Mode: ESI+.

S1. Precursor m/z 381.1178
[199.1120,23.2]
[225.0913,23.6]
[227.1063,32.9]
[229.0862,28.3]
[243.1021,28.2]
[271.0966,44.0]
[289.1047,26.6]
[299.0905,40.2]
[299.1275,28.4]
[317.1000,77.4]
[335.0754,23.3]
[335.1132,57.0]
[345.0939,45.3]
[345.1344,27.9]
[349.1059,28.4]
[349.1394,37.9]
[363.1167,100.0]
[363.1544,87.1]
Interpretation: Ion formula probably C18H21O9+. Elutes at 8.1 min.

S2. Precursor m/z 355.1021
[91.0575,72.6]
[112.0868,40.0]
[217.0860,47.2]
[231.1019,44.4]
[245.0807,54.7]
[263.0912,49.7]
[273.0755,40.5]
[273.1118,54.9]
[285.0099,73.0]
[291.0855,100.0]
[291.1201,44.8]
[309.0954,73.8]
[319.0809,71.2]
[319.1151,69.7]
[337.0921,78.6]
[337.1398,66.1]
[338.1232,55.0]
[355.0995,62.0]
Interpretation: Mass differences fit H2O to 337.0921, 2 H2O to 319.0809, CH2O2 + H2O to 291.0855. Fragments with one fitting formula: 112.0868 C5H10N3+. No confident formula. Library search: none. Elutes at 8.1 min.

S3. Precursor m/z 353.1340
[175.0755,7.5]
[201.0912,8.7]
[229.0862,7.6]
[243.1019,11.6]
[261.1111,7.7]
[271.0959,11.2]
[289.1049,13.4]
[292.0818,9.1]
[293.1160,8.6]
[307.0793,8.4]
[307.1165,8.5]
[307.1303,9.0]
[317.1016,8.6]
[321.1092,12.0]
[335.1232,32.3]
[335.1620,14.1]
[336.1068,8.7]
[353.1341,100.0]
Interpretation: Ion formula probably C16H21N2O7+. The call may need more than this one scan. (p = 0.71). Elutes at 8.1 min.
Fragment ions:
m/z 175.0755 C11H11O2+
m/z 201.0912 C13H13O2+
m/z 229.0862 C14H13O3+
m/z 243.1019 C15H15O3+
m/z 292.0818 C14H14NO6+ loss of C2H7NO
m/z 321.1092 C15H17N2O6+ loss of CH4O
m/z 335.1232 C16H19N2O6+ loss of H2O
m/z 353.1341 precursor

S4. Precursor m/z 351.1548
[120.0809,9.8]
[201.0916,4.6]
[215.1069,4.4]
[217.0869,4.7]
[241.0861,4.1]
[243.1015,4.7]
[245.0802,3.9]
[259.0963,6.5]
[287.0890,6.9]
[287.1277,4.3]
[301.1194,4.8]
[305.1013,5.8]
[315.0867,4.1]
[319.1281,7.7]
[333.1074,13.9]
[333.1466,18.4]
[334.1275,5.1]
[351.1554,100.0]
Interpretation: Ion formula C17H23N2O6+; adduct and structure open. (p = 0.99). Elutes at 8.1 min.
Fragment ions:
m/z 120.0809 C8H10N+
m/z 201.0916 C13H13O2+
m/z 215.1069 C14H15O2+
m/z 217.0869 C13H13O3+
m/z 241.0861 C15H13O3+
m/z 243.1015 C15H15O3+
m/z 245.0802 C14H13O4+
m/z 259.0963 C15H15O4+ loss of C2H8N2O2
m/z 301.1194 C16H17N2O4+ loss of CH6O2
m/z 305.1013 C16H17O6+ loss of CH6N2
m/z 351.1554 precursor

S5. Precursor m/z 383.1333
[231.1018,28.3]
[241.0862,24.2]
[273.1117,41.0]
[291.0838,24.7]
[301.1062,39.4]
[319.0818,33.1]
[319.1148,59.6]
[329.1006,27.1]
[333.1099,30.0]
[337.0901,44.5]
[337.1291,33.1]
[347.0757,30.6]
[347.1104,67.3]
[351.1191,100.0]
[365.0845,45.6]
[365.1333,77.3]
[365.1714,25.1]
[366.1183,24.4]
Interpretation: Mass differences fit CH2O2 to 337.1291. No confident formula. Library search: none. Elutes at 8.1 min.

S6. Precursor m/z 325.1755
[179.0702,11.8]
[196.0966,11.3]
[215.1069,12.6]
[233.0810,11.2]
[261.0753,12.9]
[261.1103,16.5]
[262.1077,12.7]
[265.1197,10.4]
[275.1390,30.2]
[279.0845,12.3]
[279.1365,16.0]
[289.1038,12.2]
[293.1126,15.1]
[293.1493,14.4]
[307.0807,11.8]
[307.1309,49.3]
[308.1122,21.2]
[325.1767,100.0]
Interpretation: Reads as calcium adduct ion (CaC10H29N4O5+). (p = 0.58). Elutes at 8.1 min.

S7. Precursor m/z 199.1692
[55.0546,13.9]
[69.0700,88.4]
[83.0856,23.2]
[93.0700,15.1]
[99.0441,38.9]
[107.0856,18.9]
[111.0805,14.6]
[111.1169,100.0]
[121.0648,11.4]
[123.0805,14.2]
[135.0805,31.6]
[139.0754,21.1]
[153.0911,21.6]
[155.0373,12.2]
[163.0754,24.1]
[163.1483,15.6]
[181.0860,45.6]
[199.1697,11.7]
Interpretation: Mass differences fit 2 H2O to 163.1483. Fragments with one fitting formula: 111.1169 C8H15+, 111.0805 C7H11O+, 99.0441 C5H7O2+, 83.0856 C6H11+, 69.0700 C5H9+, 55.0546 C4H7+. No confident formula. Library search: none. Elutes at 8.1 min.

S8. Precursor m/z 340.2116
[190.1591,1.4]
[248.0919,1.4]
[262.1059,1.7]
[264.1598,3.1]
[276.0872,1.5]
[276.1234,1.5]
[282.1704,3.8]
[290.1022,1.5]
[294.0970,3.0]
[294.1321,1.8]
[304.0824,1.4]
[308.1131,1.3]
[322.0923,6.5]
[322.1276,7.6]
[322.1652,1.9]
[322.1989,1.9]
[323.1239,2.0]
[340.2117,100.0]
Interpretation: Ion formula probably C18H30NO5+. Elutes at 8.1 min.

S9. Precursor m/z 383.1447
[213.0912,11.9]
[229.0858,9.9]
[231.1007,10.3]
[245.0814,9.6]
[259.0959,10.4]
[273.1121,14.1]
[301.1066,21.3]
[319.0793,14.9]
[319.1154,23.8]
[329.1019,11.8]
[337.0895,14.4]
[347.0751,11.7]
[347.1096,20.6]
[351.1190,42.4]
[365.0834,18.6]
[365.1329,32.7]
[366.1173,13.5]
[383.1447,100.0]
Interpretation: Ion formula probably C17H23N2O8+. (p = 0.66). Elutes at 8.1 min.
Fragment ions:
m/z 213.0912 C14H13O2+
m/z 229.0858 C14H13O3+
m/z 245.0814 C14H13O4+
m/z 259.0959 C15H15O4+
m/z 273.1121 C16H17O4+
m/z 351.1190 C16H19N2O7+ loss of CH4O
m/z 383.1447 precursor

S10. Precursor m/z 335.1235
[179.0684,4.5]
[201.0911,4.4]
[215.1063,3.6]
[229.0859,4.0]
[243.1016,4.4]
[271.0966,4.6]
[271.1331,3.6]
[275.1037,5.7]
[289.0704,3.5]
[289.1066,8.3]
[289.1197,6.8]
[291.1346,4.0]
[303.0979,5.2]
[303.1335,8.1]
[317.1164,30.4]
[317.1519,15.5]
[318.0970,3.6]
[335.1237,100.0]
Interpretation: Reads as calcium adduct ion (CaC10H23N4O6+). (p = 0.65). Elutes at 8.2 min.

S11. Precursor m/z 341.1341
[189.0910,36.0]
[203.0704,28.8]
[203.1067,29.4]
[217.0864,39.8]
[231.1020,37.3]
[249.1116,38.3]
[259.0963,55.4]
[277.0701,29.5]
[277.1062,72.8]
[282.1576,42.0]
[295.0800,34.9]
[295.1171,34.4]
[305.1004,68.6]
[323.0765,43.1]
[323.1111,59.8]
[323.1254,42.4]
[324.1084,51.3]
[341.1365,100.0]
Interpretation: Ion formula probably C15H21N2O7+. Another ion of the same compound would help confirm this. (p = 0.64). Elutes at 8.2 min.
Fragment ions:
m/z 189.0910 C12H13O2+
m/z 203.0704 C12H11O3+
m/z 203.1067 C13H15O2+
m/z 217.0864 C13H13O3+
m/z 231.1020 C14H15O3+
m/z 249.1116 C14H17O4+ loss of CH4N2O3
m/z 277.0701 C14H13O6+ loss of CH8N2O
m/z 324.1084 C15H18NO7+ loss of NH3
m/z 341.1365 precursor

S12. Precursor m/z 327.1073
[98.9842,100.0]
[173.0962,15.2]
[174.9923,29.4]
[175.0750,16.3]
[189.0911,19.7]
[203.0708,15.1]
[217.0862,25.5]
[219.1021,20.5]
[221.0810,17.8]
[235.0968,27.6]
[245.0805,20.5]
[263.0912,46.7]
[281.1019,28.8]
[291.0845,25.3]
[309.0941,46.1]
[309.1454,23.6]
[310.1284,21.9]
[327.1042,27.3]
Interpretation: Ion C15H19O8+, likely [M+H]+ of C15H18O8; structure open. (p = 0.79). Elutes at 8.2 min.
Fragment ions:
m/z 173.0962 C12H13O+
m/z 175.0750 C11H11O2+
m/z 189.0911 C12H13O2+
m/z 203.0708 C12H11O3+
m/z 217.0862 C13H13O3+
m/z 219.1021 C13H15O3+
m/z 221.0810 C12H13O4+
m/z 235.0968 C13H15O4+ loss of C2H4O4
m/z 245.0805 C14H13O4+ loss of CH6O4
m/z 263.0912 C14H15O5+ loss of CH2O2 + H2O
m/z 281.1019 C14H17O6+ loss of CH2O2
m/z 327.1042 precursor

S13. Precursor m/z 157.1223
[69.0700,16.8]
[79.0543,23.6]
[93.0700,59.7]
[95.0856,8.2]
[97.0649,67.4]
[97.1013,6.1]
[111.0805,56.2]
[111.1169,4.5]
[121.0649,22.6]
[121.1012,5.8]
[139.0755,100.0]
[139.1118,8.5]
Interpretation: Ion C9H17O2+, likely [M+H]+ of C9H16O2; structure open. (p = 0.98). Elutes at 8.2 min.
Fragment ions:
m/z 69.0700 C5H9+ loss of C4H8O2
m/z 79.0543 C6H7+ loss of C3H10O2
m/z 93.0700 C7H9+ loss of C2H8O2
m/z 95.0856 C7H11+ loss of C2H6O2
m/z 97.0649 C6H9O+ loss of C3H8O
m/z 97.1013 C7H13+ loss of C2H4O2
m/z 111.0805 C7H11O+ loss of C2H6O
m/z 111.1169 C8H15+ loss of CH2O2
m/z 121.1012 C9H13+ loss of 2 H2O
m/z 139.1118 C9H15O+ loss of H2O

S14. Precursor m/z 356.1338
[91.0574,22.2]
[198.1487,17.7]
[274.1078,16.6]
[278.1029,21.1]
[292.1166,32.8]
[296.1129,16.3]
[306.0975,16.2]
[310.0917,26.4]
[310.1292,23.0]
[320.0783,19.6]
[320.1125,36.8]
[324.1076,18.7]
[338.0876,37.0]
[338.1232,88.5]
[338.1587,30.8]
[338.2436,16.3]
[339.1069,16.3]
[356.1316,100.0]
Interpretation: Mass differences fit H2O to 338.1232, 2 H2O to 320.1125, CH2O2 to 310.1292, C2H6O to 310.0917. No confident formula. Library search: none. Elutes at 8.2 min.

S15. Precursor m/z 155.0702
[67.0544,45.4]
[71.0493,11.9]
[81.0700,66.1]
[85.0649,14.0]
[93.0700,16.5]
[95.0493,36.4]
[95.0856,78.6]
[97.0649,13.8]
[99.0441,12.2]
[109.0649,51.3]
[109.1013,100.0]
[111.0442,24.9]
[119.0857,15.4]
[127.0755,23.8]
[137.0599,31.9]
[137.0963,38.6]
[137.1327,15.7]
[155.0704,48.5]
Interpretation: Ion C8H11O3+, likely [M+H]+ of C8H10O3; structure open. (p = 0.74). Elutes at 8.2 min.
Fragment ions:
m/z 67.0544 C5H7+ loss of C3H4O3
m/z 71.0493 C4H7O+ loss of C4H4O2
m/z 81.0700 C6H9+ loss of C2H2O3
m/z 85.0649 C5H9O+ loss of C3H2O2
m/z 93.0700 C7H9+ loss of CH2O3
m/z 95.0493 C6H7O+ loss of C2H4O2
m/z 97.0649 C6H9O+ loss of C2H2O2
m/z 99.0441 C5H7O2+ loss of C3H4O
m/z 109.0649 C7H9O+ loss of CH2O2
m/z 111.0442 C6H7O2+ loss of C2H4O
m/z 127.0755 C7H11O2+ loss of CO
m/z 137.0599 C8H9O2+ loss of H2O
m/z 155.0704 precursor

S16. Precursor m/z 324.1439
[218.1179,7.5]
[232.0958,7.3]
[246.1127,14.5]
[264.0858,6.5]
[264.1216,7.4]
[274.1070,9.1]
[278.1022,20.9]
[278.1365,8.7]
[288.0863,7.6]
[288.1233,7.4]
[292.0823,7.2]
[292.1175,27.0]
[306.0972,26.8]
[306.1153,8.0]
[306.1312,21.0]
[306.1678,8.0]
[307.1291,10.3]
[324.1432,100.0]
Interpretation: Ion formula probably C16H22NO6+. The call may need more than this one scan. (p = 0.64). Elutes at 8.2 min.
Fragment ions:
m/z 218.1179 C13H16NO2+
m/z 246.1127 C14H16NO3+ loss of C2H6O3
m/z 264.0858 C13H14NO5+ loss of C3H8O
m/z 274.1070 C15H16NO4+ loss of CH6O2
m/z 278.1022 C14H16NO5+ loss of C2H6O
m/z 288.1233 C16H18NO4+ loss of 2 H2O
m/z 292.1175 C15H18NO5+ loss of CH4O
m/z 324.1432 precursor

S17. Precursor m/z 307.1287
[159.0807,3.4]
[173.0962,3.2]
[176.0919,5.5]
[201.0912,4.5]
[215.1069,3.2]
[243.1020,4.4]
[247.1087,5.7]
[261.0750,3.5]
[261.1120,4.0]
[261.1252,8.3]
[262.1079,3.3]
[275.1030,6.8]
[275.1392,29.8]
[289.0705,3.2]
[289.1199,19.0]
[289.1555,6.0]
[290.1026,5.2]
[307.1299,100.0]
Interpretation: Ion formula C15H19N2O5+; adduct and structure open. Elutes at 8.2 min.

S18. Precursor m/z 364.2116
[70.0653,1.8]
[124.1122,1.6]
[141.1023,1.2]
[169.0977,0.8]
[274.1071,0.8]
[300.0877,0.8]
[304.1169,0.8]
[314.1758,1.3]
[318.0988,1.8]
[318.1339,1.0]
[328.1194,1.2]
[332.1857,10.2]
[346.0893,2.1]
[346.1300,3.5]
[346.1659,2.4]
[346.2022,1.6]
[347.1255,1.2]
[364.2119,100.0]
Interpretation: Ion formula probably C20H30NO5+. (p = 0.79). Elutes at 8.2 min.
Fragment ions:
m/z 70.0653 C4H8N+
m/z 124.1122 C8H14N+
m/z 314.1758 C19H24NO3+ loss of CH6O2
m/z 332.1857 C19H26NO4+ loss of CH4O
m/z 346.2022 C20H28NO4+ loss of H2O
m/z 364.2119 precursor

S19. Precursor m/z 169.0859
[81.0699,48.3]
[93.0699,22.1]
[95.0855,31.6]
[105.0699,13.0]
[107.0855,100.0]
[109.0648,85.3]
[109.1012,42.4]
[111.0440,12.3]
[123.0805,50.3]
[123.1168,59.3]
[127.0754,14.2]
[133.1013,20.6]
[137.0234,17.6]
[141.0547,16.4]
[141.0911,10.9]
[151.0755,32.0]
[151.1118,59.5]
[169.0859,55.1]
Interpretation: Ion C9H13O3+, likely [M+H]+ of C9H12O3; structure open. (p = 0.77). Elutes at 8.2 min.
Fragment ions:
m/z 81.0699 C6H9+ loss of C3H4O3
m/z 93.0699 C7H9+ loss of C2H4O3
m/z 95.0855 C7H11+ loss of C2H2O3
m/z 105.0699 C8H9+ loss of CH2O2 + H2O
m/z 107.0855 C8H11+ loss of CH2O3
m/z 109.0648 C7H9O+ loss of C2H4O2
m/z 111.0440 C6H7O2+ loss of C3H6O
m/z 123.0805 C8H11O+ loss of CH2O2
m/z 127.0754 C7H11O2+ loss of C2H2O
m/z 141.0547 C7H9O3+ loss of C2H4
m/z 141.0911 C8H13O2+ loss of CO
m/z 151.0755 C9H11O2+ loss of H2O
m/z 169.0859 precursor

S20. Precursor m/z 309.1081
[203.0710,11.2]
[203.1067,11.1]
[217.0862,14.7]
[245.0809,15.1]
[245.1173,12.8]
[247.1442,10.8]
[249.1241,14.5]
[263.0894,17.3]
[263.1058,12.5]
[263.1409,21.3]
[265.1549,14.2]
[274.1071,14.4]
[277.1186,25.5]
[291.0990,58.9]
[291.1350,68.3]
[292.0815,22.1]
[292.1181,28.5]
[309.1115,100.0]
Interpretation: Ion formula probably C14H17N2O6+. The call may need more than this one scan. Elutes at 8.2 min.

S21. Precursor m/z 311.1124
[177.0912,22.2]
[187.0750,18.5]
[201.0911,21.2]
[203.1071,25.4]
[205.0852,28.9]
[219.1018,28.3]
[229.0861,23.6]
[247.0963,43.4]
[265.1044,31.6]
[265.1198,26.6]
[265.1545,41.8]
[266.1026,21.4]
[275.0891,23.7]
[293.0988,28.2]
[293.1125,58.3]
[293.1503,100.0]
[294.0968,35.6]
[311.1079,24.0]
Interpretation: Ion C15H19O7+, likely [M+H]+ of C15H18O7; structure open. Elutes at 8.2 min.

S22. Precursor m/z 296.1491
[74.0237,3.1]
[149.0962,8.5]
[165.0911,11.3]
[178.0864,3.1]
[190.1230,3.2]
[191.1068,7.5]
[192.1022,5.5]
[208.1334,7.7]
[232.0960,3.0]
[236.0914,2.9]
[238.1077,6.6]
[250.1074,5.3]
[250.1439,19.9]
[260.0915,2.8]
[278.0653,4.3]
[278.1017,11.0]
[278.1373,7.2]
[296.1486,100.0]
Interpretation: Ion C15H22NO5+, likely [M+H]+ of C15H21NO5; structure open. (p = 0.88). Elutes at 8.2 min.
Fragment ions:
m/z 74.0237 C2H4NO2+
m/z 149.0962 C10H13O+
m/z 165.0911 C10H13O2+
m/z 178.0864 C10H12NO2+
m/z 190.1230 C12H16NO+
m/z 191.1068 C12H15O2+
m/z 192.1022 C11H14NO2+
m/z 208.1334 C12H18NO2+ loss of C3H4O3
m/z 236.0914 C12H14NO4+ loss of C3H8O
m/z 238.1077 C12H16NO4+ loss of C3H6O
m/z 250.1074 C13H16NO4+ loss of C2H6O
m/z 250.1439 C14H20NO3+ loss of CH2O2
m/z 296.1486 precursor

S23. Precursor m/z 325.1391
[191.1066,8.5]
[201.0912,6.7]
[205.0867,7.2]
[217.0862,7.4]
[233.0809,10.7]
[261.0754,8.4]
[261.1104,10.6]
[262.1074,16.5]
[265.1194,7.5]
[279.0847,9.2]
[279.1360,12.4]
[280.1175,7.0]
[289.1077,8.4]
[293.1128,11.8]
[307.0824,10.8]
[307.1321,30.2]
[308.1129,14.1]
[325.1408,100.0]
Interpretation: Ion formula C15H21N2O6+; adduct and structure open. (p = 1.00). Elutes at 8.2 min.
Fragment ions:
m/z 191.1066 C12H15O2+
m/z 201.0912 C13H13O2+
m/z 205.0867 C12H13O3+
m/z 217.0862 C13H13O3+
m/z 233.0809 C13H13O4+ loss of C2H8N2O2
m/z 261.0754 C14H13O5+ loss of CH8N2O
m/z 262.1074 C14H16NO4+ loss of CH5NO2
m/z 265.1194 C13H17N2O4+ loss of C2H4O2
m/z 280.1175 C14H18NO5+ loss of CH3NO
m/z 293.1128 C14H17N2O5+ loss of CH4O
m/z 308.1129 C15H18NO6+ loss of NH3
m/z 325.1408 precursor

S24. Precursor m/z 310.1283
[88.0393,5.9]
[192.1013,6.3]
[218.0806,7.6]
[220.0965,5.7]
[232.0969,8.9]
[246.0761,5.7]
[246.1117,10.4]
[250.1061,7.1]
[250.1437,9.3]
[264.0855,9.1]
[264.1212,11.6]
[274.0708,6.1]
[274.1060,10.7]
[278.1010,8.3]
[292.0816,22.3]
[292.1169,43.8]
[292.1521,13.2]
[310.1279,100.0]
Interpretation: Ion C15H20NO6+, likely [M+H]+ of C15H19NO6; structure open. Elutes at 8.3 min.

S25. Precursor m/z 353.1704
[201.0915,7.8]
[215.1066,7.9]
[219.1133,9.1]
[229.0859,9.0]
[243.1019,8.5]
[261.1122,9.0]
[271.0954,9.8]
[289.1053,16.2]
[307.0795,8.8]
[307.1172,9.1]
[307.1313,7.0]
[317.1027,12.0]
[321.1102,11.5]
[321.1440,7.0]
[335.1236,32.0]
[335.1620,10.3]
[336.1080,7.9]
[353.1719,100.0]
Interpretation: Ion formula probably C17H25N2O6+. Another ion of the same compound would help confirm this. (p = 0.57). Elutes at 8.3 min.
Fragment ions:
m/z 201.0915 C13H13O2+
m/z 215.1066 C14H15O2+
m/z 219.1133 C12H15N2O2+
m/z 229.0859 C14H13O3+
m/z 243.1019 C15H15O3+
m/z 261.1122 C15H17O4+ loss of C2H8N2O2
m/z 307.1172 C16H19O6+ loss of CH6N2
m/z 321.1440 C16H21N2O5+ loss of CH4O
m/z 353.1719 precursor

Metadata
Source given for the study: environmental samples
Preparation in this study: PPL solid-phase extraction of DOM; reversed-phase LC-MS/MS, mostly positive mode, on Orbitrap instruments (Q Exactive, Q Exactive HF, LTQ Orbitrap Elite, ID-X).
Method: laboratory 24
Extract: PPL solid-phase extraction
Material: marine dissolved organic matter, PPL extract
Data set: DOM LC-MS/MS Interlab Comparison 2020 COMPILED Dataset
